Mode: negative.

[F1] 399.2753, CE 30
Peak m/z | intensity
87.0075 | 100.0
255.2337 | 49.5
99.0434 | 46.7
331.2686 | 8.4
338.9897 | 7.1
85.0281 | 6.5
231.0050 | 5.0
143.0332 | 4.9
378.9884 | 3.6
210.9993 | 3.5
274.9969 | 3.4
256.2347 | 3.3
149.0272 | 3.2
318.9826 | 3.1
Unknown. Elutes at 1082 s.

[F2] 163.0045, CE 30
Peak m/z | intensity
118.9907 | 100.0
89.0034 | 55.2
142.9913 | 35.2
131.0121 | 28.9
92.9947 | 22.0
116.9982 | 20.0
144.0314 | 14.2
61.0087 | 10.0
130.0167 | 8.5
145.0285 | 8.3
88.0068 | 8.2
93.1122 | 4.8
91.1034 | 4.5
Losses from the precursor: CH2O2 to 116.9982, C2H2O3 to 89.0034. Elutes at 1113 s.

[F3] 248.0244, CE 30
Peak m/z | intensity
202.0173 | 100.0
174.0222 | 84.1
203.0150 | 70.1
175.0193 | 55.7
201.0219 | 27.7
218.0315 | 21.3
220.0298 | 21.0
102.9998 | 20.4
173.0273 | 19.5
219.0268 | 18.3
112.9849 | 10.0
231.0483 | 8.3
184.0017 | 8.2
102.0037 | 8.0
Losses from the precursor: CH2O2 to 202.0173, C2H2O3 to 174.0222. Elutes at 1048 s.

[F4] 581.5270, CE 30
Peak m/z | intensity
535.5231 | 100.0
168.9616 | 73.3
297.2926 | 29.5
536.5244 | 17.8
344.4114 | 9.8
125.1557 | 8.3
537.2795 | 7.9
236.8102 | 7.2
Reads as inorganic or metal-containing ion. Elutes at 1050 s.

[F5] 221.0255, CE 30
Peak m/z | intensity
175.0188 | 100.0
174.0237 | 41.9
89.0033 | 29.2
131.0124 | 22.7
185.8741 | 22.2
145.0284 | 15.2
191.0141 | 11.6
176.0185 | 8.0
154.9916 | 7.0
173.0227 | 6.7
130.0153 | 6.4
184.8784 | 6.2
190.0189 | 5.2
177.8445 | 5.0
Losses from the precursor: CH2O to 191.0141, CH2O2 to 175.0188. Elutes at 1048 s.

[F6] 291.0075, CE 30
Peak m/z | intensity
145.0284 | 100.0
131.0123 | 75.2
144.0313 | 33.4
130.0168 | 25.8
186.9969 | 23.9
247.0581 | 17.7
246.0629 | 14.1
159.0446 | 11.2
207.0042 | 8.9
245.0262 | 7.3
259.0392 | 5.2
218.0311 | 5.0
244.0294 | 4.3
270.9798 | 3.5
Tentative formulas, best first: C12H7N2O5S- 0.17. Elutes at 1106 s.

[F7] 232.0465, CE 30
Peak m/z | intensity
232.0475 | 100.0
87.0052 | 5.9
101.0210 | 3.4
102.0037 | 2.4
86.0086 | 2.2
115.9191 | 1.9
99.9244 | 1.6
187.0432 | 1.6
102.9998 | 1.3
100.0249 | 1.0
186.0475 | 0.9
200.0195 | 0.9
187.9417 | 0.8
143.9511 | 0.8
Losses from the precursor: CH4O to 200.0195. Elutes at 1044 s.

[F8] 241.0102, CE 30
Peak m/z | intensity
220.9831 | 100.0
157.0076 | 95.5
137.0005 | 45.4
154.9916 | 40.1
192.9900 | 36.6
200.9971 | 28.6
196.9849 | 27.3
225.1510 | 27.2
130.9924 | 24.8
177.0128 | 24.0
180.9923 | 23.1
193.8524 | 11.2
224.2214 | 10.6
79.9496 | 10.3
Ion formula probably C6H4F7O2-. Elutes at 1084 s.

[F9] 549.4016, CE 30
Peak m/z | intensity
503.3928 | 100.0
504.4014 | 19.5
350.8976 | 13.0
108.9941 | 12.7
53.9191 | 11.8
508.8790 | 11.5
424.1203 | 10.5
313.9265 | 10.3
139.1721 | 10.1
Losses from the precursor: CH2O2 to 503.3928. Tentative formulas, best first: C29H57O9- 0.37. Elutes at 1082 s.

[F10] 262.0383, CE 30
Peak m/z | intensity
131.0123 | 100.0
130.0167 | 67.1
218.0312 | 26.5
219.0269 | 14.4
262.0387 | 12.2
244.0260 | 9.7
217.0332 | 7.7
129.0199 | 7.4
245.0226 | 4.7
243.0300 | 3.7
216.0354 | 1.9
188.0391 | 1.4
Reads as metal adduct ion. Elutes at 1087 s.

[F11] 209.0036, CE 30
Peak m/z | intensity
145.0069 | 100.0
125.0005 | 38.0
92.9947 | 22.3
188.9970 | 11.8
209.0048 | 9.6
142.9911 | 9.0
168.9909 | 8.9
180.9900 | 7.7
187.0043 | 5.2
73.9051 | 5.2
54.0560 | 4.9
Ion formula probably C5H3F6O2-. Elutes at 1079 s.
Ranked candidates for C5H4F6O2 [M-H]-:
4,4,4-trifluoro-3-(trifluoromethyl)butanoic acid, O=C(O)CC(C(F)(F)F)C(F)(F)F: 0.13
2,2,4,4,5,5-hexafluoropentanoic acid, O=C(O)C(F)(F)CC(F)(F)C(F)F: 0.04
not listed: 0.83
Fragment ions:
m/z 92.9947 C3F3-
m/z 125.0005 C4HF4- (CH2F2O2 lost)
m/z 142.9911 C4F5- (CH3FO2 lost)
m/z 145.0069 C4H2F5- (CHFO2 lost)
m/z 188.9970 C5H2F5O2- (HF lost)
m/z 209.0048 C5H3F6O2- (precursor)

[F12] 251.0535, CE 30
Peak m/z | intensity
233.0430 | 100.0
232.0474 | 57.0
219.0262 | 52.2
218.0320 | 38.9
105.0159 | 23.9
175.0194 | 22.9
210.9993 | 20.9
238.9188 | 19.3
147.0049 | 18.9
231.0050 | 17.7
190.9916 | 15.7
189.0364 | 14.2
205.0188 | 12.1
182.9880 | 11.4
Losses from the precursor: CH4O to 219.0262. Elutes at 1112 s.

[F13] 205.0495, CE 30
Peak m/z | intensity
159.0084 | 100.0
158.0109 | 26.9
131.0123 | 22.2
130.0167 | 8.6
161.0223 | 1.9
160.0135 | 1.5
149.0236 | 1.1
Tentative formulas, best first: C5H10N4O3P- 0.09. Elutes at 1049 s.

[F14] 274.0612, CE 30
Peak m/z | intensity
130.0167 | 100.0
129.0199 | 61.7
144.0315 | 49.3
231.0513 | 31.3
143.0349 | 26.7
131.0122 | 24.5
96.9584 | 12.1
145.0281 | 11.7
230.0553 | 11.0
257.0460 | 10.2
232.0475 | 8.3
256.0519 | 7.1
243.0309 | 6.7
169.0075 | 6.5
Unknown. Elutes at 1069 s.

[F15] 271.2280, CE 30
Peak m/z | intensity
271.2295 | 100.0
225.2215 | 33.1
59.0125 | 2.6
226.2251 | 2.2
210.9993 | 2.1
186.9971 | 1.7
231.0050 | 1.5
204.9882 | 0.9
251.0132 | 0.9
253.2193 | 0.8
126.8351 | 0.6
Losses from the precursor: CH2O2 to 225.2215. Tentative formulas, best first: C16H31O3- 0.98. Assuming C16H31O3-: fragment formulas: 225.2215 C15H29O-, 59.0125 C2H3O2-. Elutes at 1057 s.

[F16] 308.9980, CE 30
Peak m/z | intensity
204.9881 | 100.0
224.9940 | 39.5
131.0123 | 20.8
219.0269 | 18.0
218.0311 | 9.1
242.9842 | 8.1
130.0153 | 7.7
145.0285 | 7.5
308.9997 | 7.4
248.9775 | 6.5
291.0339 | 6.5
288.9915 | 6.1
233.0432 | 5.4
Ion formula probably C7H5F7NaO4-. Another ion of the same compound would help confirm this. Elutes at 1103 s.
Fragment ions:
m/z 131.0123 C3H5FNaO3-
m/z 224.9940 C6H3F5NaO2- (CH2F2O2 lost)
m/z 242.9842 C6H2F6NaO2- (CH3FO2 lost)
m/z 248.9775 C7F7O2- (H5NaO2 lost)

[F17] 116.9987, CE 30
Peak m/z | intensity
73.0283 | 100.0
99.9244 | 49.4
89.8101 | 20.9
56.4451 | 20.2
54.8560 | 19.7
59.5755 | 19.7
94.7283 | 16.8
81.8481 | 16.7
Reads as inorganic or metal-containing ion. A better scan would help confirm this. Elutes at 1105 s.

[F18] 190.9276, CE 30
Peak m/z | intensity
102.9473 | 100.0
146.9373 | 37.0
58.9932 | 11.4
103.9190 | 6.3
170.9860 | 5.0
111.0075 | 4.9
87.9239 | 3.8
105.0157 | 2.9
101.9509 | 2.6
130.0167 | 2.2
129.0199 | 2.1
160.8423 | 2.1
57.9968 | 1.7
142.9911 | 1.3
Reads as inorganic or metal-containing ion. Elutes at 1047 s.

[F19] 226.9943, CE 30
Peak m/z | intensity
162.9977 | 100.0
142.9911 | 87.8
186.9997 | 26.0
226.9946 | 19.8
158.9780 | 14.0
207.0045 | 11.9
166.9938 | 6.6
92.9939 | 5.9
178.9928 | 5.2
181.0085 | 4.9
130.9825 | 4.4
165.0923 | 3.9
Ion formula probably C5H2F7O2-. This spectrum alone may not be enough to confirm it. Elutes at 1081 s.
Ranked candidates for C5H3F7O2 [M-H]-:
3,3,4,4,5,5,5-heptafluoropentanoic acid, O=C(O)CC(F)(F)C(F)(F)C(F)(F)F: 0.30
3,4,4,4-tetrafluoro-3-(trifluoromethyl)butanoic acid, O=C(O)CC(F)(C(F)(F)F)C(F)(F)F: 0.03
not listed: 0.67
Fragment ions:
m/z 142.9911 C4F5- (CH2F2O2 lost)
m/z 162.9977 C4HF6- (CHFO2 lost)
m/z 178.9928 C4HF6O- (CHFO lost)
m/z 226.9946 C5H2F7O2- (precursor)

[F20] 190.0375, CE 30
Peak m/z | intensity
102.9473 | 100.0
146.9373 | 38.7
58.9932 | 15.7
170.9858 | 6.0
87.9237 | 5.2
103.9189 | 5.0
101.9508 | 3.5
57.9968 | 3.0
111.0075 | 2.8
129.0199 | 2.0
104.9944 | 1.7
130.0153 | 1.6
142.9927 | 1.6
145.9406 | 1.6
Reads as inorganic or metal-containing ion. Elutes at 1059 s.

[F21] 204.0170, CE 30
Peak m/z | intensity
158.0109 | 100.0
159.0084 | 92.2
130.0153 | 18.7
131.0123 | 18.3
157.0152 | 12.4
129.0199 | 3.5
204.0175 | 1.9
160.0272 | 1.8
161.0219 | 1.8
Losses from the precursor: CH2O2 to 158.0109, C2H2O3 to 130.0153. Elutes at 1051 s.

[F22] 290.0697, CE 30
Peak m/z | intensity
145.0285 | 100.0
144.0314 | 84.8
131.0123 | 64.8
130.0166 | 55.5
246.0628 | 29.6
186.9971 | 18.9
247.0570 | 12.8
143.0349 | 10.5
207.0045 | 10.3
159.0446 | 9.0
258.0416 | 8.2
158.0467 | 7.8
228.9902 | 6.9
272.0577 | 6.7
Unassigned. Elutes at 1050 s.

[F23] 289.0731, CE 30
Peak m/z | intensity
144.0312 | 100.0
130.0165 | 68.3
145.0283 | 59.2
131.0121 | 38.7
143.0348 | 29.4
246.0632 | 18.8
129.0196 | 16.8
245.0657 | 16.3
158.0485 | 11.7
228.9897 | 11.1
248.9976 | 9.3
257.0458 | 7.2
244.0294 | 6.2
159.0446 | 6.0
The ion at 144.0312 would be the monomer if this is a proton-bound dimer. Tentative formulas, best first: C16H9N4O2- 0.53. Elutes at 1110 s.

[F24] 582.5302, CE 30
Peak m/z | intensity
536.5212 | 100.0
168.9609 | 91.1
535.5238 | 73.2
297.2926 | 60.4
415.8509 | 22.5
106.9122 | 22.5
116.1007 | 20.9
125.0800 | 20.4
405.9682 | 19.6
Reads as inorganic or metal-containing ion. Elutes at 1044 s.

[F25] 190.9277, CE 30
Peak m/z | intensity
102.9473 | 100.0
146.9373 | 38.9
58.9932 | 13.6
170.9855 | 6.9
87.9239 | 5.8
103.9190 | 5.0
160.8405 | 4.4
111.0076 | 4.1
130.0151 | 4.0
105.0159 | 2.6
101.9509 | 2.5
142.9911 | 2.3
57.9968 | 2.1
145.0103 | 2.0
Reads as inorganic or metal-containing ion. Elutes at 1100 s.

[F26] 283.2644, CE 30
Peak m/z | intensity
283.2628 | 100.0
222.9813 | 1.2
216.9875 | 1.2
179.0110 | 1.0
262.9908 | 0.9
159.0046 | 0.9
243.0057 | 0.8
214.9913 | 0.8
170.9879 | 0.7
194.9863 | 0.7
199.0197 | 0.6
Composition C18H35O2-; not identified further. Elutes at 1095 s.

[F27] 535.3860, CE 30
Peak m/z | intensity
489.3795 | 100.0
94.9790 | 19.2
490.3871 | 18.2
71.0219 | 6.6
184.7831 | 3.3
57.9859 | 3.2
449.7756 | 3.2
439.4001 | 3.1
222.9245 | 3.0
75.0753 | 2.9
Tentative formulas, best first: C29H51N4O5- 0.15. Elutes at 1081 s.

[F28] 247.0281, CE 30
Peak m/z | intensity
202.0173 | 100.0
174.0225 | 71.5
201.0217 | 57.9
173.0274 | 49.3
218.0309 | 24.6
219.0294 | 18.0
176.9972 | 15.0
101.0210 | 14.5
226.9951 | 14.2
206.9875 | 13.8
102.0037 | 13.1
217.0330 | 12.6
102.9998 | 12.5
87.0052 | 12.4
Losses from the precursor: CH2O2 to 201.0217, C2H2O3 to 173.0274. Tentative formulas, best first: C12H8ClN2O2- 0.19. Elutes at 1062 s.

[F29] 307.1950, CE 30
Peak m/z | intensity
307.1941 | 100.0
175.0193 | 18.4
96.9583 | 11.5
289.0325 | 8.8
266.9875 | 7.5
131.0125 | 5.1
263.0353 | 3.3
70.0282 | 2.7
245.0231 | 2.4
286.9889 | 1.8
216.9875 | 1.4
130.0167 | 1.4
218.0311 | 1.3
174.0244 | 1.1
C15H31O4S-; most likely C15H32O4S as [M-H]-. No structure assigned. The spectrum may be mixed. Elutes at 1082 s.

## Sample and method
Species: Homo sapiens
Mass spectrometer: Agilent 6545 QTOF
Study design: Metabolomic profiling of triple-negative breast cancer MDA-MB-231 cells with or without knockdown of the histone demethylase KDM2B. Control (empty vector) and shKDM2B cells were compared, with four biological replicates each, in positive and negative ionization modes.
Sample: material: breast cancer cells; strain: MDA-MB-231; genotype: control (empty vector); extract: 80% methanol; chromatography: Reversed phase; Agilent InfityLab Poroshell 120 SB-C18 (100 x 2.1mm, 2.7um)
Dataset: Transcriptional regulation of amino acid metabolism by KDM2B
